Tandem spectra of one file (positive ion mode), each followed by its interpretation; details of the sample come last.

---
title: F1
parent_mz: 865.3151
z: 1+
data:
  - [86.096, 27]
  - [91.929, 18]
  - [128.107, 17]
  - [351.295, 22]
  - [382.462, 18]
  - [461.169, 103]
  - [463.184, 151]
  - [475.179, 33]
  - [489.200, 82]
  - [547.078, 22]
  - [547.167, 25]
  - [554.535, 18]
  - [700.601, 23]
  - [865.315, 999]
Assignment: By mass alone: 128.107 C7H14NO+, 86.096 C5H12N+. Commonly read as 86.096 (leucine or isoleucine immonium), though other structures fit. It comes off at 3.9 min.

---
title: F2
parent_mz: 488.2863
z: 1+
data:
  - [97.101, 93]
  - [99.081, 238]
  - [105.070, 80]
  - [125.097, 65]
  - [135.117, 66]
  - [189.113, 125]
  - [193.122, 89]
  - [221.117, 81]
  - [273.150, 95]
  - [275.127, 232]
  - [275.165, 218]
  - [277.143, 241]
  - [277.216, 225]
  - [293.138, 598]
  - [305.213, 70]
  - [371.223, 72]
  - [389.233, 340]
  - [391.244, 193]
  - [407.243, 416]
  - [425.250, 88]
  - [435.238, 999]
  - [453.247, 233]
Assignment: By mass alone: 135.117 C10H15+, 125.097 C8H13O+, 105.070 C8H9+, 97.101 C7H13+. It comes off at 4.6 min.

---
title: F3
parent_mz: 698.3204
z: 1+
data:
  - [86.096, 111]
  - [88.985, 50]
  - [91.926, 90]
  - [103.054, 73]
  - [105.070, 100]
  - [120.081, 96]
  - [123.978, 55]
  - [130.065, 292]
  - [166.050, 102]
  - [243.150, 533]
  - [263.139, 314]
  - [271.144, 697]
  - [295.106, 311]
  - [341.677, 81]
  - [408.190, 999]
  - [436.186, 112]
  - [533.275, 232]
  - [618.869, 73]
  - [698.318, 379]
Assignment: Best ion formula, uncertain: C38H44N5O8+. It comes off at 4.0 min.
Peak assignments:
- 86.096 = C5H12N+
- 103.054 = C8H7+
- 105.070 = C8H9+
- 120.081 = C8H10N+
- 130.065 = C9H8N+
- 166.050 = C8H8NO3+
- 243.150 = C15H19N2O+
- 263.139 = C14H19N2O3+
- 271.144 = C16H19N2O2+
- 436.186 = C24H26N3O5+
- 533.275 = C30H37N4O5+ loss of C8H7NO3
- 698.318 = C38H44N5O8+ (precursor)

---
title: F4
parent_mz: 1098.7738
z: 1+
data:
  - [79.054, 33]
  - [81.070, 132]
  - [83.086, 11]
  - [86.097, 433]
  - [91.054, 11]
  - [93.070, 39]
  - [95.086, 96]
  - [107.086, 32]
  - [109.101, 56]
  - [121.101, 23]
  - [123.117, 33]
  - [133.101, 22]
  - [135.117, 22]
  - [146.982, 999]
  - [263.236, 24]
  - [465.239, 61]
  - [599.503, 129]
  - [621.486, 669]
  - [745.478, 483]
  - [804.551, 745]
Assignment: By mass alone: 109.101 C8H13+, 95.086 C7H11+, 86.097 C5H12N+, 81.070 C6H9+. Commonly read as 86.097 (leucine or isoleucine immonium), though other structures fit. It comes off at 5.3 min.

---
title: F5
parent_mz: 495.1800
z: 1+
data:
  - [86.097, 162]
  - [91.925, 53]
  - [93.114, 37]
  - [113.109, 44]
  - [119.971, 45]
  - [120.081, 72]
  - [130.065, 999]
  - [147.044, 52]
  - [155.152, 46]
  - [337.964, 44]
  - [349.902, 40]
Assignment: Candidate ion formulas, none certain: C19H31N2O13+ (score 0.10, explains 56%). By mass alone: 130.065 C9H8N+, 120.081 C8H10N+, 86.097 C5H12N+. Commonly read as 130.065 (indole methylene), 86.097 (leucine or isoleucine immonium), though other structures fit. It comes off at 3.5 min.

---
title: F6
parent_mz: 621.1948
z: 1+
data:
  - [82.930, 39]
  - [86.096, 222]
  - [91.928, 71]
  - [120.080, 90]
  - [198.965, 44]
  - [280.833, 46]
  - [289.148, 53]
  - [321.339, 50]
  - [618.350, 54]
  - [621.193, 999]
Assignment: By mass alone: 120.080 C8H10N+, 86.096 C5H12N+. Commonly read as 120.080 (phenylalanine immonium), 86.096 (leucine or isoleucine immonium), though other structures fit. It comes off at 3.5 min.

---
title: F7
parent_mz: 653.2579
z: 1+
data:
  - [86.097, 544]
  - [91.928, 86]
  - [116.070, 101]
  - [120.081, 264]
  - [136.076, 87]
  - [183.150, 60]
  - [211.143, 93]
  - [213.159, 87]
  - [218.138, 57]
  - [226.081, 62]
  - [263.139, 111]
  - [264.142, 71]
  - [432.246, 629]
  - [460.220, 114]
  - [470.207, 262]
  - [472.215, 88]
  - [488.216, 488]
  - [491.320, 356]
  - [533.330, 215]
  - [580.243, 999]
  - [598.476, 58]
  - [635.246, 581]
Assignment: Precursor loses H2O to 635.246. By mass alone: 120.081 C8H10N+, 116.070 C5H10NO2+, 86.097 C5H12N+. Commonly read as 120.081 (phenylalanine immonium), 86.097 (leucine or isoleucine immonium), though other structures fit. It comes off at 3.3 min.

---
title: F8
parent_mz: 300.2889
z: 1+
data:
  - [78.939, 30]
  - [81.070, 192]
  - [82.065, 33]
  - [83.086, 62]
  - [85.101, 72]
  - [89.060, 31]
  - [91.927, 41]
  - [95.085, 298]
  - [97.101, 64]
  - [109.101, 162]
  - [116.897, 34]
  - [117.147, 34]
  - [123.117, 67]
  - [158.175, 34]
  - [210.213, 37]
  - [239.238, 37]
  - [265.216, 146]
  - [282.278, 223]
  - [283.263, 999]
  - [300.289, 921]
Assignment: Likely Palmitoylethanolamide, CCCCCCCCCCCCCCCC(=O)NCCO or a close isomer (C18H37NO2, [M+H]+). Likely class: Organonitrogen compounds. It comes off at 5.6 min.
Peak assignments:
- 81.070 = C6H9+
- 83.086 = C6H11+
- 85.101 = C6H13+
- 95.085 = C7H11+
- 97.101 = C7H13+
- 109.101 = C8H13+ loss of C10H25NO2
- 123.117 = C9H15+ loss of C9H23NO2
- 282.278 = C18H36NO+ loss of H2O
- 283.263 = C18H35O2+ loss of NH3
- 300.289 = C18H38NO2+ (precursor)
Ranked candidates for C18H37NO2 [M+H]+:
- Palmitoylethanolamide, CCCCCCCCCCCCCCCC(=O)NCCO, p=0.75
- 2-aminoethyl hexadecanoate, CCCCCCCCCCCCCCCC(=O)OCCN, p=0.04
- something else, p=0.21

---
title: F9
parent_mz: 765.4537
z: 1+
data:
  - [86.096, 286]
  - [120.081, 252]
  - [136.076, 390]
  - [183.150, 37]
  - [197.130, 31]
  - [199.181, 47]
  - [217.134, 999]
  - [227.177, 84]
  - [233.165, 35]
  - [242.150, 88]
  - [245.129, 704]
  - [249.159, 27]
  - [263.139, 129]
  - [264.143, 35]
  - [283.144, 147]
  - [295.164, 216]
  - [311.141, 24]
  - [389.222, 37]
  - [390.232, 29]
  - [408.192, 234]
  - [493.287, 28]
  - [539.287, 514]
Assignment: Best ion formula, uncertain: C41H61N6O8+. It comes off at 3.7 min.
Peak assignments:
- 86.096 = C5H12N+
- 120.081 = C8H10N+
- 136.076 = C8H10NO+
- 199.181 = C11H23N2O+
- 217.134 = C13H17N2O+
- 227.177 = C12H23N2O2+
- 242.150 = C11H20N3O3+
- 245.129 = C14H17N2O2+
- 263.139 = C14H19N2O3+
- 283.144 = C17H19N2O2+
- 408.192 = C23H26N3O4+
- 539.287 = C29H39N4O6+

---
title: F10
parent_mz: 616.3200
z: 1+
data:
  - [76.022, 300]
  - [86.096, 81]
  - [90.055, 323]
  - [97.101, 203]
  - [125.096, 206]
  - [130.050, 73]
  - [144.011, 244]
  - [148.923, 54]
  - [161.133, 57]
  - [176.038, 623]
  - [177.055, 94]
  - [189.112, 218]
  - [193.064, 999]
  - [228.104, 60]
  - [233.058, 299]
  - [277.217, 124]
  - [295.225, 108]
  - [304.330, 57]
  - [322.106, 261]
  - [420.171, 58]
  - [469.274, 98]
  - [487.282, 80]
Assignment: By mass alone: 161.133 C12H17+, 130.050 C5H8NO3+, 97.101 C7H13+, 90.055 C3H8NO2+, 86.096 C5H12N+. It comes off at 4.1 min.

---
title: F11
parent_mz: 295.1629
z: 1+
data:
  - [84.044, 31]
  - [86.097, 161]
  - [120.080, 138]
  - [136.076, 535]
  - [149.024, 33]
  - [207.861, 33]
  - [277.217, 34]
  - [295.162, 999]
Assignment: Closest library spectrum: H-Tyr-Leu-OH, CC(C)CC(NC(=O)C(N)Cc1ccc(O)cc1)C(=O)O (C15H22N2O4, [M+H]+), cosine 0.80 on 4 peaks; too weak to name it. By mass alone: 86.097 C5H12N+, 84.044 C4H6NO+. Commonly read as 86.097 (leucine or isoleucine immonium), though other structures fit. It comes off at 3.1 min.

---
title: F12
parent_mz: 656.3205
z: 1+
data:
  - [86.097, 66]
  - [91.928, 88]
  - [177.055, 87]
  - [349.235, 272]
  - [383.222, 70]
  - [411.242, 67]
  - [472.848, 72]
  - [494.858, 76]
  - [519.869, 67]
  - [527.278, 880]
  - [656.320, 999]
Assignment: Precursor loses C5H7NO3 to 527.278. By mass alone: 86.097 C5H12N+. It comes off at 4.0 min.

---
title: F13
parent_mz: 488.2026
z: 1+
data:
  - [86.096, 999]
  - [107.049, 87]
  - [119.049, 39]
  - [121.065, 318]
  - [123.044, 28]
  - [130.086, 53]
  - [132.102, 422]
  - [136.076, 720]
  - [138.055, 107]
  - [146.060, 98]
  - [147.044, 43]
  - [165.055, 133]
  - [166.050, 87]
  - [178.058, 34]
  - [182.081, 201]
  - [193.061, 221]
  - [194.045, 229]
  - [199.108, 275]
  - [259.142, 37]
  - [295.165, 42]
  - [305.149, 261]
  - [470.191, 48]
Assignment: C24H30N3O8+; most likely C24H29N3O8 as [M+H]+. No structure assigned. It comes off at 3.6 min.
Peak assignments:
- 86.096 = C5H12N+
- 107.049 = C7H7O+
- 121.065 = C8H9O+
- 130.086 = C6H12NO2+
- 132.102 = C6H14NO2+
- 136.076 = C8H10NO+
- 138.055 = C7H8NO2+
- 146.060 = C9H8NO+
- 147.044 = C9H7O2+
- 165.055 = C9H9O3+
- 166.050 = C8H8NO3+
- 182.081 = C9H12NO3+
- 193.061 = C9H9N2O3+
- 194.045 = C9H8NO4+
- 199.108 = C9H15N2O3+
- 295.165 = C15H23N2O4+ loss of C9H7NO4
- 305.149 = C16H21N2O4+ loss of C8H9NO4
- 470.191 = C24H28N3O7+ loss of H2O

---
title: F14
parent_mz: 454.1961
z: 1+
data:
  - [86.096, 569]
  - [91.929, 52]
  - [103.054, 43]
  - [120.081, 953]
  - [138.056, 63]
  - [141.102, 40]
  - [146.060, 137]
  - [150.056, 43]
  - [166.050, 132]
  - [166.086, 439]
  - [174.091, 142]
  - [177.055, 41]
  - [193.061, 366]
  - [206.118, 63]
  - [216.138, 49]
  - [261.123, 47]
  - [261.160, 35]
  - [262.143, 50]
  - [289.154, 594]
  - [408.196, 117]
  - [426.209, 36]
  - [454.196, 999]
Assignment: Best ion formula, uncertain: C24H28N3O6+. Likely class: Carboxylic acids and derivatives. It comes off at 3.6 min.
Peak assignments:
- 86.096 = C5H12N+
- 103.054 = C8H7+
- 120.081 = C8H10N+
- 138.056 = C7H8NO2+
- 141.102 = C7H13N2O+
- 146.060 = C9H8NO+
- 150.056 = C8H8NO2+
- 166.050 = C8H8NO3+
- 166.086 = C9H12NO2+
- 174.091 = C11H12NO+
- 177.055 = C10H9O3+
- 193.061 = C9H9N2O3+
- 206.118 = C12H16NO2+
- 216.138 = C14H18NO+
- 261.123 = C14H17N2O3+ loss of C10H11NO3
- 262.143 = C15H20NO3+ loss of C9H8N2O3
- 289.154 = C16H21N2O3+ loss of C8H7NO3
- 454.196 = C24H28N3O6+ (precursor)

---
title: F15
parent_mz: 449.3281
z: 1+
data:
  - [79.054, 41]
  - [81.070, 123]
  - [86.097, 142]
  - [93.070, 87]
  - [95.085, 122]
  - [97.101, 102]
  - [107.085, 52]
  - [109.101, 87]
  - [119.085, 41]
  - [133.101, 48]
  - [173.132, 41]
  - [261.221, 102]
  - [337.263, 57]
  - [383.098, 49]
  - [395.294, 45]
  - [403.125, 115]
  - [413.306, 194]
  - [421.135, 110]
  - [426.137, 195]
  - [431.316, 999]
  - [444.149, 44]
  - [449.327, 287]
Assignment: Precursor loses 2 H2O to 413.306. By mass alone: 109.101 C8H13+, 107.085 C8H11+, 97.101 C7H13+, 95.085 C7H11+, 93.070 C7H9+, 86.097 C5H12N+, 81.070 C6H9+. It comes off at 5.1 min.

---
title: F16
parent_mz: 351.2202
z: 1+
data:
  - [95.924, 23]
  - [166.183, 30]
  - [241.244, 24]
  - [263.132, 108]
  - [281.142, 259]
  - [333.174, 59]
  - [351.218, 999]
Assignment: Candidate ion formulas, none certain: C17H35O5S+ (score 0.25, explains 54%). It comes off at 4.6 min.

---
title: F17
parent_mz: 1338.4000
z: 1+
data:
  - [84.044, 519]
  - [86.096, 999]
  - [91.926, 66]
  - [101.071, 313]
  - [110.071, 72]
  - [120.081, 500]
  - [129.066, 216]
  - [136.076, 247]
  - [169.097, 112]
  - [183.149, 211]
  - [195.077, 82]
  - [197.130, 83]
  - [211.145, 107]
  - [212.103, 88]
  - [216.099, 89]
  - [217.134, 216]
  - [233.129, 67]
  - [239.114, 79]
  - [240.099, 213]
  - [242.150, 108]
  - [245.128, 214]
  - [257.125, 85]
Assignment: By mass alone: 129.066 C5H9N2O2+, 120.081 C8H10N+, 101.071 C4H9N2O+, 86.096 C5H12N+, 84.044 C4H6NO+. Commonly read as 120.081 (phenylalanine immonium), 86.096 (leucine or isoleucine immonium), 84.044 (glutamate or glutamine fragment), though other structures fit. It comes off at 5.0 min.

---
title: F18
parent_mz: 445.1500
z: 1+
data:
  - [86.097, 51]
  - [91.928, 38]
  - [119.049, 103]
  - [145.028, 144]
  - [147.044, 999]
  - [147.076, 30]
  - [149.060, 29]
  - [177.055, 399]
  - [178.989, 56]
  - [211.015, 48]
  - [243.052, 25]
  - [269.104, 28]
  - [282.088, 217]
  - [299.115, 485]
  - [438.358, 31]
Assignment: Candidate ion formulas, none certain: C24H21N4O5+ (score 0.10, explains 88%). By mass alone: 86.097 C5H12N+. It comes off at 3.7 min.

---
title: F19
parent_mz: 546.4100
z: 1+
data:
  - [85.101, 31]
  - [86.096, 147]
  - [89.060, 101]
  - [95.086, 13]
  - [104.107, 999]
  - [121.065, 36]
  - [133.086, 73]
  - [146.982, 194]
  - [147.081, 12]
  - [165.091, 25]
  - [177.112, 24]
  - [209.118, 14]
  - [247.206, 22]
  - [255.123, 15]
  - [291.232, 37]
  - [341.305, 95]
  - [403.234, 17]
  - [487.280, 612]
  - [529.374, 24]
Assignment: By mass alone: 104.107 C5H14NO+, 89.060 C4H9O2+, 86.096 C5H12N+. Commonly read as 104.107 (choline), though other structures fit. It comes off at 5.4 min.

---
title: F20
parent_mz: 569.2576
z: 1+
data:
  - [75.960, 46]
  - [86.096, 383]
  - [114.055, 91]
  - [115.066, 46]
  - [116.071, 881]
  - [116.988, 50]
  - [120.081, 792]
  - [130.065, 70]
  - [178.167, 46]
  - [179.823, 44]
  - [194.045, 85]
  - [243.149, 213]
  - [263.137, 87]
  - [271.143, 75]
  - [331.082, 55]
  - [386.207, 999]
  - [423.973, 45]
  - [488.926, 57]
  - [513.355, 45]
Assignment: C29H37N4O8+; most likely C29H36N4O8 as [M+H]+. No structure assigned. Likely class: Carboxylic acids and derivatives. It comes off at 4.2 min.
Peak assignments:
- 86.096 = C5H12N+
- 114.055 = C5H8NO2+
- 116.071 = C5H10NO2+
- 120.081 = C8H10N+
- 130.065 = C9H8N+
- 194.045 = C9H8NO4+
- 243.149 = C15H19N2O+
- 263.137 = C14H19N2O3+
- 271.143 = C16H19N2O2+
- 331.082 = C17H15O7+
- 386.207 = C21H28N3O4+ loss of C8H9NO4

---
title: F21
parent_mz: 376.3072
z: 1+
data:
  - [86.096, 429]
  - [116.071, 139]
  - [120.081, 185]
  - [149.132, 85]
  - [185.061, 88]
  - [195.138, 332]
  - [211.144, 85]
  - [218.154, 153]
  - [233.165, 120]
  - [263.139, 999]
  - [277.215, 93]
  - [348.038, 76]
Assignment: By mass alone: 149.132 C11H17+, 120.081 C8H10N+, 116.071 C5H10NO2+, 86.096 C5H12N+. Commonly read as 120.081 (phenylalanine immonium), 86.096 (leucine or isoleucine immonium), though other structures fit. It comes off at 4.1 min.

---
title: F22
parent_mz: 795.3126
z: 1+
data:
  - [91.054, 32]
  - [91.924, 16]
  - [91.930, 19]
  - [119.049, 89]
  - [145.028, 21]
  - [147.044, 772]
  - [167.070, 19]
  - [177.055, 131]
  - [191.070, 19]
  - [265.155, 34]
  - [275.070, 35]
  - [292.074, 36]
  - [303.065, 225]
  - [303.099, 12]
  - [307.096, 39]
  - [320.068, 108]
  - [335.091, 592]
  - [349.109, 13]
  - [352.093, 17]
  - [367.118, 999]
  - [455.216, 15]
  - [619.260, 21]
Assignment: Best ion formula, uncertain: C44H47N2O12+. It comes off at 4.3 min.
Peak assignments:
- 119.049 = C8H7O+
- 147.044 = C9H7O2+
- 177.055 = C10H9O3+
- 303.065 = C19H11O4+
- 335.091 = C20H15O5+
- 367.118 = C21H19O6+

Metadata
Sample origin: Zea mays, Bacillus subtilis
MS platform: Q-Exactive
Preparation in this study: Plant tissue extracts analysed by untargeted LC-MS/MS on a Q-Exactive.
Time: time point T1
Material: seed
Project: Corn Time Laps II
